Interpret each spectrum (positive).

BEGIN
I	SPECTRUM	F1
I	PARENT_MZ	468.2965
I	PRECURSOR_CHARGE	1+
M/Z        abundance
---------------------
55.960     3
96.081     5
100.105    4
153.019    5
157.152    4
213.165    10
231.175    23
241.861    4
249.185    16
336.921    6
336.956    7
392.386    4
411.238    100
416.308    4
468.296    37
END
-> Low-mass fragments fit 96.081 C6H10N+. Formula candidates: C25H42NO7+ 0.69. It comes off at 3.2 min.

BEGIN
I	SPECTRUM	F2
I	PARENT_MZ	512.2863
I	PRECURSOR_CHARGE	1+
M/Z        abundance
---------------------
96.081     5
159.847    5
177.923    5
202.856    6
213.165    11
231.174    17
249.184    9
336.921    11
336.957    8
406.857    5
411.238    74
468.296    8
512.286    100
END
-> Precursor loses CO2 to 468.296. Low-mass fragments fit 96.081 C6H10N+. Formula candidates: C26H42NO9+ 0.49. It comes off at 3.2 min.

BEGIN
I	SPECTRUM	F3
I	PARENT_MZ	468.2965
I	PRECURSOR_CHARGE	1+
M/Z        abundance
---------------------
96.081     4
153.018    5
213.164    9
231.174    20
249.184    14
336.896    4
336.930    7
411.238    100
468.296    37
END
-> Formula candidates: C25H42NO7+ 0.82. It comes off at 3.2 min.

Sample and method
Source: Euphorbia tirucalli
MS platform: Orbitrap Fusion
Study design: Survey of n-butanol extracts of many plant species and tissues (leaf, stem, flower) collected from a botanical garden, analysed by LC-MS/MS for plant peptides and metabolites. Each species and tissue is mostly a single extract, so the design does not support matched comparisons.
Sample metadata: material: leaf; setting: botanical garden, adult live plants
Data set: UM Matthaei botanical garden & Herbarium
